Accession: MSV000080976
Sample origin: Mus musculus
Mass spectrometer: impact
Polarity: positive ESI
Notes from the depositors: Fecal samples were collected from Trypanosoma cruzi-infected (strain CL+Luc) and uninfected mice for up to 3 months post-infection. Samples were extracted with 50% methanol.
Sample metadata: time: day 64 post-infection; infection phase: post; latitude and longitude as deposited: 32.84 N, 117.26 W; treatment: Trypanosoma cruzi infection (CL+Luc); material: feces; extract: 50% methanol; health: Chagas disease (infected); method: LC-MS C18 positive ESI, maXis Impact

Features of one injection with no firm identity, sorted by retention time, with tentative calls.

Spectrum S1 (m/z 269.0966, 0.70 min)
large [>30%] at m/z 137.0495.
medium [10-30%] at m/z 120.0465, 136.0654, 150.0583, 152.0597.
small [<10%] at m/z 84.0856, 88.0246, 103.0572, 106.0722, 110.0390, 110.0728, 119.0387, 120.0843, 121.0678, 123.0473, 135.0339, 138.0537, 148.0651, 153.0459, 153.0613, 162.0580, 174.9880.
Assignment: Tentative formulas, best first: C12H17N2O3S+ (79% of fragment height). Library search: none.

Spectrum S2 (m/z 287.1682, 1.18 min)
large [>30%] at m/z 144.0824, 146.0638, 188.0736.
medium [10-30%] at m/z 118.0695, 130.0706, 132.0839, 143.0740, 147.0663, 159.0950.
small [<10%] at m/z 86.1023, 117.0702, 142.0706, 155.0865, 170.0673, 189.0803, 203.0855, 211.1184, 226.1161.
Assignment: No formula scored well. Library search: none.

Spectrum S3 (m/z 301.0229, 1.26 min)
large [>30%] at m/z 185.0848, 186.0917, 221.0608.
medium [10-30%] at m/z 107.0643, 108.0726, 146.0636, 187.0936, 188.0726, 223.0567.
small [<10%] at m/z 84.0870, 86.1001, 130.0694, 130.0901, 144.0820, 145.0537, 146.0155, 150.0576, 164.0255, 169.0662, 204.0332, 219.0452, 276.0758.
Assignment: Tentative formulas, best first: C12H14ClN2OS2+ (74% of fragment height). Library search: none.

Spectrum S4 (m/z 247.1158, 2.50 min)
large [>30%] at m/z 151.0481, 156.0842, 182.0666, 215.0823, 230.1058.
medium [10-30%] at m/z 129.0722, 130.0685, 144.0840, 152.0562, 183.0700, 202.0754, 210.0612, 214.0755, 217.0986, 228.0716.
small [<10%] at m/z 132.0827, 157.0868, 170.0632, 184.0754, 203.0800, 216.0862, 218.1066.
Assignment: Likely calcium adduct ion: CaC9H23N2OS+. Confidence 0.55.

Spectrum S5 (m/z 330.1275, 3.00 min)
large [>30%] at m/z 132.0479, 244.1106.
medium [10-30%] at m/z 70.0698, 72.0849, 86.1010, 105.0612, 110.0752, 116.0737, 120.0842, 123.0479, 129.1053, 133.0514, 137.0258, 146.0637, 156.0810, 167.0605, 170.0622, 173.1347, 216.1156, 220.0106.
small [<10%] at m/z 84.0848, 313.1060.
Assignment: Tentative formulas, best first: C17H20N3O2S+ (65% of fragment height). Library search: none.

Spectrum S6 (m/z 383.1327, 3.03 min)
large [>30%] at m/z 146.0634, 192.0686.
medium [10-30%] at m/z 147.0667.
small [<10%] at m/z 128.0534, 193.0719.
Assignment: Best ion formula, uncertain: C14H27N2O6S2+. Class: Carboxylic acids and derivatives. Confidence 0.71.
Assigned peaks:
- m/z 146.0634 C6H12NOS+
- m/z 192.0686 C7H14NO3S+

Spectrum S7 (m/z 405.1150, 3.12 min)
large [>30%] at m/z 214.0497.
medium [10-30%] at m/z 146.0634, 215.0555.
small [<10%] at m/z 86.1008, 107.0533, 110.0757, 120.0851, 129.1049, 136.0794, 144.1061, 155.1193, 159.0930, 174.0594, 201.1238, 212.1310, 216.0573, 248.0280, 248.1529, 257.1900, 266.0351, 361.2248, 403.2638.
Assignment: C14H26N2NaO6S2+; most likely C7H13NO3S as [2M+Na]+. No structure assigned. Class: Carboxylic acids and derivatives. This ion alone may not settle the call. Confidence 0.82.
Assigned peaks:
- m/z 120.0851 C5H14NS+
- m/z 146.0634 C6H12NOS+

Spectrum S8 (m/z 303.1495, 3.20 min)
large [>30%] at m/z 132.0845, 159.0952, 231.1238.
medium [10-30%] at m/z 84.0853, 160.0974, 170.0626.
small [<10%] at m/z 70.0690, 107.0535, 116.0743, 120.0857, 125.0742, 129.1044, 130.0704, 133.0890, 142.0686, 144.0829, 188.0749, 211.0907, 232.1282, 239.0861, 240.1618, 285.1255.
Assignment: Tentative formulas, best first: C12H23N4O3S+ (76% of fragment height). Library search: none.

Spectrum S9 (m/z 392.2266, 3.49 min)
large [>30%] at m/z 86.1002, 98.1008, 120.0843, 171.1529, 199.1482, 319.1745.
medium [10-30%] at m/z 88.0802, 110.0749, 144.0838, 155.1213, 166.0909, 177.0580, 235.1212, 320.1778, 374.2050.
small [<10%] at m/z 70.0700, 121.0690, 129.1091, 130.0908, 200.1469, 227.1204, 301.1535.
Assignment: No formula scored well. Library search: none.

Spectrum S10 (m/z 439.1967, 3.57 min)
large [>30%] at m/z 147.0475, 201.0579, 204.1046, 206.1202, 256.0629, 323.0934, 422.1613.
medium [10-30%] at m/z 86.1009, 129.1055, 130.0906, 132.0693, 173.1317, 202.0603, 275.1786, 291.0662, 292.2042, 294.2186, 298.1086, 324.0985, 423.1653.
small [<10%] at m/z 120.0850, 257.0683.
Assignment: Likely calcium adduct ion: CaC16H35N2O9+. Confidence 0.51.

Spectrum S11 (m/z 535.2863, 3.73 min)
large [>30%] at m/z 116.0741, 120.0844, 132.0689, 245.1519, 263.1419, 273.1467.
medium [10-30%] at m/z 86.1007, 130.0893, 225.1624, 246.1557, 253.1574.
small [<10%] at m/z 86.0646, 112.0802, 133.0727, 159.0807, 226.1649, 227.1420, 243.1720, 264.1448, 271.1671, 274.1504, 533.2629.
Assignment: Tentative formulas, best first: C28H43N2O6S+ (76% of fragment height). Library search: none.

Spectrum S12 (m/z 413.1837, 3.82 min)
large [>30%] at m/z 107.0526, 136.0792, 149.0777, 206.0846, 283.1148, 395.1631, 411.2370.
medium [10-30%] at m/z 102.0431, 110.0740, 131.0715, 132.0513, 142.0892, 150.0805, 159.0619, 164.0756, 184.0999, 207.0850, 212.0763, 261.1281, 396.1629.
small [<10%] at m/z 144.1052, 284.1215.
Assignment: No formula scored well. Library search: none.

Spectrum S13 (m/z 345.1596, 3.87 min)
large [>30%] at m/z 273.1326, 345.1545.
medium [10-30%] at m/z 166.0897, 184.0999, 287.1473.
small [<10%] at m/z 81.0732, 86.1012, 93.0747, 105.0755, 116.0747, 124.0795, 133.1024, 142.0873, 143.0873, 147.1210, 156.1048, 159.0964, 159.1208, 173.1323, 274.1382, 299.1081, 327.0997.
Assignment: No formula scored well. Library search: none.

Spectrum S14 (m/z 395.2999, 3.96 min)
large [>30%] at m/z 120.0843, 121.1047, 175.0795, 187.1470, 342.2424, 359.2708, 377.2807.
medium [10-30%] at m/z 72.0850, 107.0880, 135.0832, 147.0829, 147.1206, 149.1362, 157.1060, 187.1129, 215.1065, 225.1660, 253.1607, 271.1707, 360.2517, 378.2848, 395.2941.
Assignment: No formula scored well. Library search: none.

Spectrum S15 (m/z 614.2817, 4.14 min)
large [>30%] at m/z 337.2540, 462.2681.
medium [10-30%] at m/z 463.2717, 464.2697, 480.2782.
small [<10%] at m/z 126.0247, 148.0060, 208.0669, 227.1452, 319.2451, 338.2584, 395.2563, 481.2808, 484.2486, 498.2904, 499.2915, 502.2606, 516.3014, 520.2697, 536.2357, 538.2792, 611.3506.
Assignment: Best ion formula, uncertain: C33H41N3NaO7+. This ion alone may not settle the call. Confidence 0.55.
Assigned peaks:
- m/z 227.1452 C16H19O+
- m/z 319.2451 C24H31+
- m/z 536.2357 C27H35N3NaO7+
